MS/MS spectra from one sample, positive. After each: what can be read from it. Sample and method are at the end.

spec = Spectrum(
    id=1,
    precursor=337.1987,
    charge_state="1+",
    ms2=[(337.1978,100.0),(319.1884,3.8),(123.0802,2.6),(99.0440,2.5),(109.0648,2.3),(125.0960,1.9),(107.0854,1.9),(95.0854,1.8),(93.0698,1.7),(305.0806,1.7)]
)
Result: Mass differences fit H2O to 319.1884. Low-mass fragments fit 109.0648 C7H9O+, 107.0854 C8H11+, 99.0440 C5H7O2+, 95.0854 C7H11+, 93.0698 C7H9+. Ranked ion formulas (unconfirmed): C17H30NaO5+ (95% of fragment height). Observed at 4.6 min.

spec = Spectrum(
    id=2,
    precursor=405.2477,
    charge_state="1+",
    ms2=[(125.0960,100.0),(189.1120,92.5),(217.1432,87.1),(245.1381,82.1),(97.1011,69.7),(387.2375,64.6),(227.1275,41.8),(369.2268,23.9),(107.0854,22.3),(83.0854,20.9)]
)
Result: Tentative composition C20H37O8+. Observed at 4.6 min.
Assigned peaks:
- 83.0854 = C6H11+
- 97.1011 = C7H13+
- 107.0854 = C8H11+
- 189.1120 = C9H17O4+
- 217.1432 = C11H21O4+ (loss of C9H16O4)
- 227.1275 = C12H19O4+ (loss of C8H18O4)
- 245.1381 = C12H21O5+ (loss of C8H16O3)
- 369.2268 = C20H33O6+ (loss of 2 H2O)
- 387.2375 = C20H35O7+ (loss of H2O)

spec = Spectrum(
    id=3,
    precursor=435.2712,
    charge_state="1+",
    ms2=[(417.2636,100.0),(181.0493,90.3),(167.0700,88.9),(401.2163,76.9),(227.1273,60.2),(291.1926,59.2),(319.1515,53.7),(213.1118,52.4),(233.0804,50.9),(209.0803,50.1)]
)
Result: Unknown. Observed at 4.6 min.

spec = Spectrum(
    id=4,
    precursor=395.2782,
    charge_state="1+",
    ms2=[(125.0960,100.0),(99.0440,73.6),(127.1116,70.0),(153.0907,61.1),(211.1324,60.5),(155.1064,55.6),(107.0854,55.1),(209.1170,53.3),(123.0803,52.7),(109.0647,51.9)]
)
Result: The ion is C23H39O5+. This scan alone may not settle the call. Observed at 4.6 min.
Assigned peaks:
- 99.0440 = C5H7O2+
- 107.0854 = C8H11+
- 109.0647 = C7H9O+
- 127.1116 = C8H15O+
- 153.0907 = C9H13O2+
- 155.1064 = C9H15O2+
- 209.1170 = C12H17O3+ (loss of C11H22O2)
- 211.1324 = C12H19O3+ (loss of C11H20O2)

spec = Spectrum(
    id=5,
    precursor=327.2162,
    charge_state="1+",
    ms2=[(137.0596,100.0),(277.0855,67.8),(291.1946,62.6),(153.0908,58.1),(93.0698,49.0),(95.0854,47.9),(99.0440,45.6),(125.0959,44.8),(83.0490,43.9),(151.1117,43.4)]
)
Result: Ion C18H31O5+, likely [M+H]+ of C18H30O5; structure open. Observed at 4.6 min.
Assigned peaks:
- 83.0490 = C5H7O+
- 93.0698 = C7H9+
- 95.0854 = C7H11+
- 99.0440 = C5H7O2+
- 137.0596 = C8H9O2+ (loss of C10H22O3)
- 151.1117 = C10H15O+ (loss of C8H16O4)
- 153.0908 = C9H13O2+ (loss of C9H18O3)
- 291.1946 = C18H27O3+ (loss of 2 H2O)

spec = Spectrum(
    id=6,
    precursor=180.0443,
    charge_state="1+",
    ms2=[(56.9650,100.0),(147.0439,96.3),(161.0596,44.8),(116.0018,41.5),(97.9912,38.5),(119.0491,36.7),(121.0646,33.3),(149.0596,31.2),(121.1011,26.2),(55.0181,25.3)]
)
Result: Reads as calcium adduct ion (CaC6H10N3O+). This scan alone may not settle the call. Observed at 4.7 min.

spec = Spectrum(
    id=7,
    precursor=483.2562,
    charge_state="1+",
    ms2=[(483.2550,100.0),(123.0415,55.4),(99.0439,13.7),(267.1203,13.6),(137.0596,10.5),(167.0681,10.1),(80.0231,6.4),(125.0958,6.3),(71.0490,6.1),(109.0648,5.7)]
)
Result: Tentative composition C23H40NaO9+. Observed at 4.7 min.
Assigned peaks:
- 71.0490 = C4H7O+
- 99.0439 = C5H7O2+
- 109.0648 = C7H9O+
- 123.0415 = C5H8NaO2+
- 137.0596 = C8H9O2+
- 167.0681 = C7H12NaO3+
- 267.1203 = C12H20NaO5+
- 483.2550 = C23H40NaO9+ precursor

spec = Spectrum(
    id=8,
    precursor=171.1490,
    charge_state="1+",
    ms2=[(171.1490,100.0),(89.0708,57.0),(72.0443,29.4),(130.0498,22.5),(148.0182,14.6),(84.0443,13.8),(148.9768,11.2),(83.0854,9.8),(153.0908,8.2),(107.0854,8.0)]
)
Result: Ion C9H19N2O+, likely [M+H]+ of C9H18N2O; structure open. Observed at 4.7 min.
Assigned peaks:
- 72.0443 = C3H6NO+ (loss of C6H13N)
- 83.0854 = C6H11+ (loss of C3H8N2O)
- 84.0443 = C4H6NO+ (loss of C5H13N)
- 89.0708 = C3H9N2O+ (loss of C6H10)
- 107.0854 = C8H11+ (loss of CH8N2O)
- 171.1490 = C9H19N2O+ precursor
Candidates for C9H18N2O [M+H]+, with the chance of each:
- 3-Cyclohexyl-1,1-dimethylurea, CN(C)C(=O)NC1CCCCC1 0.14
- not listed 0.86

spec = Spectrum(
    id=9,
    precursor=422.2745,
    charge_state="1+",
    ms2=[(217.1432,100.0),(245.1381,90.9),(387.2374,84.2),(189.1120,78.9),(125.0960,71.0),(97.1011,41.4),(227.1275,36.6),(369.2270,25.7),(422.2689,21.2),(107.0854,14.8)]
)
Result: Tentative composition C20H40NO8+. Observed at 4.6 min.
Assigned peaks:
- 97.1011 = C7H13+
- 107.0854 = C8H11+
- 189.1120 = C9H17O4+
- 217.1432 = C11H21O4+
- 227.1275 = C12H19O4+ (loss of C8H21NO4)
- 245.1381 = C12H21O5+ (loss of C8H19NO3)
- 369.2270 = C20H33O6+ (loss of 2 H2O + NH3)
- 387.2374 = C20H35O7+ (loss of H2O + NH3)

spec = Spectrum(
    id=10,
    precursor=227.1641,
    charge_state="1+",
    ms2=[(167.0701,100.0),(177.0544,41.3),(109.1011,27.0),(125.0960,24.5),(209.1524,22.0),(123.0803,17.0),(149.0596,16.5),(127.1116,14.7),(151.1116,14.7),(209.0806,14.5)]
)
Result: Ion C13H23O3+, likely [M+H]+ of C13H22O3; structure open. Observed at 4.6 min.

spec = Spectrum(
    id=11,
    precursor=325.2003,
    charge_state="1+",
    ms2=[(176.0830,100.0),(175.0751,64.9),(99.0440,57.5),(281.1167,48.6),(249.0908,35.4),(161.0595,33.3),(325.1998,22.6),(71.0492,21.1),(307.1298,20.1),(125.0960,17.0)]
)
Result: The ion is C18H29O5+. This scan alone may not settle the call. Observed at 4.7 min.
Assigned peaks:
- 71.0492 = C4H7O+
- 99.0440 = C5H7O2+
- 161.0595 = C10H9O2+ (loss of C8H20O3)
- 175.0751 = C11H11O2+ (loss of C7H18O3)
- 176.0830 = C11H12O2+•
- 325.1998 = C18H29O5+ precursor

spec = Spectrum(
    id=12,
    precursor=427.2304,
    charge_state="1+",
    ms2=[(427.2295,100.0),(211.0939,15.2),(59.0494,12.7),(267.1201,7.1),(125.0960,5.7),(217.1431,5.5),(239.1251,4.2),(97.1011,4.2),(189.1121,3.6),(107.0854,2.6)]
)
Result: Tentative composition C20H36NaO8+. Observed at 4.6 min.
Assigned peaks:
- 59.0494 = C3H7O+
- 97.1011 = C7H13+
- 107.0854 = C8H11+
- 189.1121 = C9H17O4+
- 211.0939 = C9H16NaO4+
- 217.1431 = C11H21O4+
- 239.1251 = C11H20NaO4+ (loss of C9H16O4)
- 267.1201 = C12H20NaO5+ (loss of C8H16O3)
- 427.2295 = C20H36NaO8+ precursor

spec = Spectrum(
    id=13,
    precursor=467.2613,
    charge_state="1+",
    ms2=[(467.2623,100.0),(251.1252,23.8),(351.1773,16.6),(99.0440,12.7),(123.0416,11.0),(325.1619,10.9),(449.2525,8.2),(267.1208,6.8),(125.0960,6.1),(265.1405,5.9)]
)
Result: Tentative composition C23H40NaO8+. Observed at 4.6 min.
Assigned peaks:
- 99.0440 = C5H7O2+
- 123.0416 = C5H8NaO2+
- 251.1252 = C12H20NaO4+
- 265.1405 = C13H22NaO4+
- 267.1208 = C12H20NaO5+
- 325.1619 = C15H26NaO6+ (loss of C8H14O2)
- 351.1773 = C17H28NaO6+ (loss of C6H12O2)
- 467.2623 = C23H40NaO8+ precursor

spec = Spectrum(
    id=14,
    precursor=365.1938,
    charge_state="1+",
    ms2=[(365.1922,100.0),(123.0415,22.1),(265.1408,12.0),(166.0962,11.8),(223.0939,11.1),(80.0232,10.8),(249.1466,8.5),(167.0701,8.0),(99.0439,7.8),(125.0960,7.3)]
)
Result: Tentative composition C18H30NaO6+. This scan alone may not settle the call. Observed at 4.7 min.
Assigned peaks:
- 99.0439 = C5H7O2+
- 123.0415 = C5H8NaO2+
- 167.0701 = C9H11O3+ (loss of C9H19NaO3)
- 223.0939 = C10H16NaO4+ (loss of C8H14O2)
- 249.1466 = C13H22NaO3+ (loss of C5H8O3)
- 265.1408 = C13H22NaO4+ (loss of C5H8O2)
- 365.1922 = C18H30NaO6+ precursor

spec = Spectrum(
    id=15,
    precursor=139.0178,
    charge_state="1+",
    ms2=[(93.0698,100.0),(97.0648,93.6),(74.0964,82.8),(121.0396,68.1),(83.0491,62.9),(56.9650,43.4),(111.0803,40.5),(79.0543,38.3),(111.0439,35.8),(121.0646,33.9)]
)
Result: Unassigned. Observed at 4.6 min.

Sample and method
Acquired on: Q Exactive
Run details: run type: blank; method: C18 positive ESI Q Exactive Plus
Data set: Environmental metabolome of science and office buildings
Keywords: built environment
